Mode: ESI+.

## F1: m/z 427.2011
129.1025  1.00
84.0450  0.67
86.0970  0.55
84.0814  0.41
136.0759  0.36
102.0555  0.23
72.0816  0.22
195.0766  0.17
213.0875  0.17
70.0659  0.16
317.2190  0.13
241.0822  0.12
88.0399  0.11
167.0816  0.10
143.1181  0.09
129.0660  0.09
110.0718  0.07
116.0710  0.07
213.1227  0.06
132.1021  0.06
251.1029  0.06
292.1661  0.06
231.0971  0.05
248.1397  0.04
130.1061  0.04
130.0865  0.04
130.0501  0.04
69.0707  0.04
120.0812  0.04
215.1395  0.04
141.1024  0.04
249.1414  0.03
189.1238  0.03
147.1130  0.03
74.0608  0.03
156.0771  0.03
Low-mass fragments fit 129.0660 C5H9N2O2+, 116.0710 C5H10NO2+, 110.0718 C5H8N3+, 102.0555 C4H8NO2+, 88.0399 C3H6NO2+, 86.0970 C5H12N+, 84.0814 C5H10N+, 84.0450 C4H6NO+, 72.0816 C4H10N+, 70.0659 C4H8N+. Candidate ion formulas, none certain: C19H31N4O5S+ (score 0.19, explains 97%). Elutes at 496 s.

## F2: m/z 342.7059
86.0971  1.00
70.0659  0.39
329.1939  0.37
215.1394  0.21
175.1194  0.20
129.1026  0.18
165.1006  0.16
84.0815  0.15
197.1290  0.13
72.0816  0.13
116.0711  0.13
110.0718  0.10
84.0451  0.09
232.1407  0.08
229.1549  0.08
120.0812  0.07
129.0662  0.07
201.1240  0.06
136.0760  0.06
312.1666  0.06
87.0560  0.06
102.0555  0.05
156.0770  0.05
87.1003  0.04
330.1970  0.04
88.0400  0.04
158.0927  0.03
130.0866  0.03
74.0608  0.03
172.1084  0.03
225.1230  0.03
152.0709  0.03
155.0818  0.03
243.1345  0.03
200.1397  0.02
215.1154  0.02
Low-mass fragments fit 129.0662 C5H9N2O2+, 120.0812 C8H10N+, 116.0711 C5H10NO2+, 110.0718 C5H8N3+, 102.0555 C4H8NO2+, 87.0560 C3H7N2O+, 86.0971 C5H12N+, 84.0815 C5H10N+, 84.0451 C4H6NO+, 72.0816 C4H10N+, 70.0659 C4H8N+. Elutes at 496 s.

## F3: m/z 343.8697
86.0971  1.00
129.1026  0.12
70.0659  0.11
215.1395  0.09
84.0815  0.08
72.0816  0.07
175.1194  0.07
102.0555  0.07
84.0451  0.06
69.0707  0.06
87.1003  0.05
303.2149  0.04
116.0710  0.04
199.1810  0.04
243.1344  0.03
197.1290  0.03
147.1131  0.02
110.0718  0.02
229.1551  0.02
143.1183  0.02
Low-mass fragments fit 102.0555 C4H8NO2+, 86.0971 C5H12N+, 84.0815 C5H10N+, 84.0451 C4H6NO+, 72.0816 C4H10N+, 70.0659 C4H8N+, 69.0707 C5H9+. Elutes at 496 s.

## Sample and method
Organism: Mus musculus
MS platform: Q-Exactive
Preparation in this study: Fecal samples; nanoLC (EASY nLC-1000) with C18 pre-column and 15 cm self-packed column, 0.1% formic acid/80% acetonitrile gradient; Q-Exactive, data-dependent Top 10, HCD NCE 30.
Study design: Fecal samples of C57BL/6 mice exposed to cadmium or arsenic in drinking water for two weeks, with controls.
This injection: method: nanoLC Q-Exactive positive DDA; medium: drinking water; strain: C57BL/6; material: feces; time: 2 weeks exposure
Dataset: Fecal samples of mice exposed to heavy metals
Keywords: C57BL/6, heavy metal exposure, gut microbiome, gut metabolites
